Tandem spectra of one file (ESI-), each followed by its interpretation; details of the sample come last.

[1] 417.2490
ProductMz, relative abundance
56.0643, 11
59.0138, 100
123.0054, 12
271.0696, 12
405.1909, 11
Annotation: Ion formula probably C21H37O8-. The spectrum may be mixed. Elutes at 10.6 min. Collision energy 30.
Annotated peaks: 59.0138 C2H3O2-

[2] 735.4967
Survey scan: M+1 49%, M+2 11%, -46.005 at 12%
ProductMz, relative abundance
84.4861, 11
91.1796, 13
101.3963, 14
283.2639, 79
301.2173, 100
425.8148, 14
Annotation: Ion formula probably C42H72O8P-. Elutes at 10.6 min. Collision energy 30.
Annotated peaks: 283.2639 C18H35O2-; 301.2173 C20H29O2-

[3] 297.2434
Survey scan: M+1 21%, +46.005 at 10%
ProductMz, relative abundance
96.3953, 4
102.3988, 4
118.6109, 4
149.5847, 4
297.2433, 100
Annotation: Ion formula probably C18H33O3-. This scan alone may not settle the call. Elutes at 10.6 min. Collision energy 30.

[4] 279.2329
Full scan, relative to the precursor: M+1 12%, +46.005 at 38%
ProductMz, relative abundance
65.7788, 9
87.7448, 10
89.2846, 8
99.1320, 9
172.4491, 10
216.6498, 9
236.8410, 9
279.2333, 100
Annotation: Ion formula C18H31O2-; adduct and structure open. May be an in-source fragment. Elutes at 10.6 min. Collision energy 30.

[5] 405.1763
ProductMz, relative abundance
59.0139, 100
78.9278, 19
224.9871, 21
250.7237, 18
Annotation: Ion formula probably C18H29O10-. The spectrum may be mixed. Elutes at 10.6 min. Collision energy 30.
Annotated peaks: 59.0139 C2H3O2-

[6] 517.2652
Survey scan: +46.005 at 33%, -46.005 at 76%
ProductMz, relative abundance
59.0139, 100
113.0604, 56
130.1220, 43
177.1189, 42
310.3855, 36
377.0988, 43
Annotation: Ion formula probably C25H41O11-. This scan alone may not settle the call. Some main peaks are unassigned, so the spectrum may be mixed. Elutes at 10.6 min. Collision energy 30.

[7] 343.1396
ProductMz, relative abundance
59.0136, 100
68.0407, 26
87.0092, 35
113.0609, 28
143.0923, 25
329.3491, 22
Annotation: Ion formula probably C16H23O8-. The spectrum may be mixed. Elutes at 10.6 min. Collision energy 30.
Annotated peaks: 59.0136 C2H3O2-; 87.0092 C3H3O3-; 113.0609 C6H9O2-

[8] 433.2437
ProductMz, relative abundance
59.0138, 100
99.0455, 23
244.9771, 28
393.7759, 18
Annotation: Ion formula probably C21H37O9-. This scan alone may not settle the call. The spectrum may be mixed. Elutes at 10.6 min. Collision energy 30.
Annotated peaks: 59.0138 C2H3O2-; 99.0455 C5H7O2-

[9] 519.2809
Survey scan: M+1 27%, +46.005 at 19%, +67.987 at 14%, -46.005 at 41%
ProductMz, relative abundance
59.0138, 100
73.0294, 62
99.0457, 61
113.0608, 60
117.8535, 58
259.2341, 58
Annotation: Ion formula C25H43O11-; adduct and structure open. This scan alone may not settle the call. Elutes at 10.6 min. Collision energy 30.
Annotated peaks: 59.0138 C2H3O2-; 73.0294 C3H5O2-; 99.0457 C5H7O2-; 113.0608 C6H9O2-

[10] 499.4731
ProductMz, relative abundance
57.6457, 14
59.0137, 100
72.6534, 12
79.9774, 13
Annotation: Ion formula C31H63O4-; adduct and structure open. This scan alone may not settle the call. The spectrum may be mixed. Elutes at 10.6 min. Collision energy 30.
Annotated peaks: 59.0137 C2H3O2-

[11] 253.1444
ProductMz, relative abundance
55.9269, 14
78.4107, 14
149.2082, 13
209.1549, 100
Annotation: Likely formula C14H22O4 ([M-H]-, ion C14H21O4-). This scan alone may not settle the call. The spectrum may be mixed. Elutes at 10.6 min. Collision energy 30.
Annotated peaks: 209.1549 C13H21O2-
Candidates for C14H22O4 [M-H]-, with the chance of each: C=C1C(=O)OC(CCCCCCCC)C1C(=O)O, p=23%; 4-methyl-2-octyl-5-oxo-2H-furan-3-carboxylic acid, CCCCCCCCC1OC(=O)C(C)=C1C(=O)O, p=3%; something else, p=74%

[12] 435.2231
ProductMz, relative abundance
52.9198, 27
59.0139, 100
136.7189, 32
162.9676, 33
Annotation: Ion formula probably C20H35O10-. The spectrum may be mixed. Elutes at 10.6 min. Collision energy 30.
Annotated peaks: 59.0139 C2H3O2-

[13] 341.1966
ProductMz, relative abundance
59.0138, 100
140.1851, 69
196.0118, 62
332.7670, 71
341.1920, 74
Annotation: Ion formula probably C18H29O6-. The spectrum may be mixed. Elutes at 10.6 min. Collision energy 30.

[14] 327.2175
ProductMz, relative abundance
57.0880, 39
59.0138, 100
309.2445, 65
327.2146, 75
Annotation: Ion formula probably C18H31O5-. The spectrum may be mixed. Elutes at 10.6 min. Collision energy 30.

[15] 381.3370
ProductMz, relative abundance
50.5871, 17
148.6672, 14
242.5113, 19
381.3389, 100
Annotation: Ion formula C24H45O3-; adduct and structure open. This scan alone may not settle the call. The spectrum may be mixed. Elutes at 10.6 min. Collision energy 30.

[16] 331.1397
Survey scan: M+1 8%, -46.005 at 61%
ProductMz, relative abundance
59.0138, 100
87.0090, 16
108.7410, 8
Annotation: Ion formula C15H23O8-; adduct and structure open. Elutes at 10.6 min. Collision energy 30.
Annotated peaks: 59.0138 C2H3O2-; 87.0090 C3H3O3-

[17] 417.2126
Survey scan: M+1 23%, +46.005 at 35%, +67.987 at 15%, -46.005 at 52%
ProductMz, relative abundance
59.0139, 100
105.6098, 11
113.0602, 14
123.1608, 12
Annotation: Ion formula probably C20H33O9-. Elutes at 10.6 min. Collision energy 30.
Annotated peaks: 59.0139 C2H3O2-; 113.0602 C6H9O2-

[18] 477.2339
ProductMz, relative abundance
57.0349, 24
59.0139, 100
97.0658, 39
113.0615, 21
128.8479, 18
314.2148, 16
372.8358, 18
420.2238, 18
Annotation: Ion formula probably C22H37O11-. The spectrum may be mixed. Elutes at 10.6 min. Collision energy 30.
Annotated peaks: 57.0349 C3H5O-; 59.0139 C2H3O2-; 97.0658 C6H9O-; 113.0615 C6H9O2-

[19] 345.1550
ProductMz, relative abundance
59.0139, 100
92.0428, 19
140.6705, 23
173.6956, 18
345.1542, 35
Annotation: Ion formula C16H25O8-; adduct and structure open. This scan alone may not settle the call. The spectrum may be mixed. Elutes at 10.6 min. Collision energy 30.
Annotated peaks: 59.0139 C2H3O2-; 345.1542 precursor

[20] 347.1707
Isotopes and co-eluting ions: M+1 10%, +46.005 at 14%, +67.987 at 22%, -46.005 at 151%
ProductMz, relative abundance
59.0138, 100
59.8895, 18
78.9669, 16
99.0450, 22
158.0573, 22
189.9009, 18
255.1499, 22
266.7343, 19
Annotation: Ion formula probably C16H27O8-. Elutes at 10.6 min. Collision energy 30.
Annotated peaks: 59.0138 C2H3O2-; 99.0450 C5H7O2-

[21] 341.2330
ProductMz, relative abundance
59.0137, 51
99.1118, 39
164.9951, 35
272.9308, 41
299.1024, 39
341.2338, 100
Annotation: Ion formula probably C19H33O5-. The spectrum may be mixed. Elutes at 10.6 min. Collision energy 30.

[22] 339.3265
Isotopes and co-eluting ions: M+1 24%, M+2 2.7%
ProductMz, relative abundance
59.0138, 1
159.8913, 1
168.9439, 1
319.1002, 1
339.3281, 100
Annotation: Ion formula probably C22H43O2-. Elutes at 10.7 min. Collision energy 30.

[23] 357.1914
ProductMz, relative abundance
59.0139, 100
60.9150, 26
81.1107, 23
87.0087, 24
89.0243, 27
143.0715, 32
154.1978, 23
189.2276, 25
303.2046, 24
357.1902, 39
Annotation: Ion formula C18H29O7-; adduct and structure open. This scan alone may not settle the call. The spectrum may be mixed. Elutes at 10.7 min. Collision energy 30.
Annotated peaks: 59.0139 C2H3O2-; 87.0087 C3H3O3-; 89.0243 C3H5O3-; 143.0715 C7H11O3-; 357.1902 precursor

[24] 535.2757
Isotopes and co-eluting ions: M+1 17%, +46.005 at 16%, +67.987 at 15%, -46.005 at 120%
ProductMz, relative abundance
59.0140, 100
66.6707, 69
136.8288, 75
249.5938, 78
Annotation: Ion formula probably C25H43O12-. This ion alone may not settle the call. Some main peaks are unassigned, so the spectrum may be mixed. Elutes at 10.7 min. Collision energy 30.

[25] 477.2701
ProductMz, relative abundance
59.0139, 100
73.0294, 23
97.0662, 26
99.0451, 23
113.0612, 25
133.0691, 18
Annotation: Ion formula probably C23H41O10-. This ion alone may not settle the call. The spectrum may be mixed. Elutes at 10.7 min. Collision energy 30.
Annotated peaks: 59.0139 C2H3O2-; 73.0294 C3H5O2-; 97.0662 C6H9O-; 99.0451 C5H7O2-; 113.0612 C6H9O2-

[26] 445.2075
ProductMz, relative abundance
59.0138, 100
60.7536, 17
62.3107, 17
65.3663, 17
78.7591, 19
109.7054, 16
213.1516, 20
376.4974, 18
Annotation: Ion formula probably C21H33O10-. This scan alone may not settle the call. The spectrum may be mixed. Elutes at 10.7 min. Collision energy 30.

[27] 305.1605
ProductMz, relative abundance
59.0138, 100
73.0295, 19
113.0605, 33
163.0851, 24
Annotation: Ion formula C14H25O7-; adduct and structure open. This scan alone may not settle the call. The spectrum may be mixed. Elutes at 10.7 min. Collision energy 30.
Annotated peaks: 59.0138 C2H3O2-; 73.0295 C3H5O2-; 113.0605 C6H9O2-

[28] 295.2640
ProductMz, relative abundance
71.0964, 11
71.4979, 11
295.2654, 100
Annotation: Ion formula probably C19H35O2-. This scan alone may not settle the call. The spectrum may be mixed. Elutes at 10.7 min. Collision energy 30.

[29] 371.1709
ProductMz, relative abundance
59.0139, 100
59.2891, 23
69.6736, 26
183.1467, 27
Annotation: Ion formula C18H27O8-; adduct and structure open. This scan alone may not settle the call. The spectrum may be mixed. Elutes at 10.7 min. Collision energy 30.
Annotated peaks: 59.0139 C2H3O2-

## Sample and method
Instrument: Thermo Orbitrap ID-X Tribrid
Method: negative mode lipidomics, C18
Run type: pooled QC
Sample: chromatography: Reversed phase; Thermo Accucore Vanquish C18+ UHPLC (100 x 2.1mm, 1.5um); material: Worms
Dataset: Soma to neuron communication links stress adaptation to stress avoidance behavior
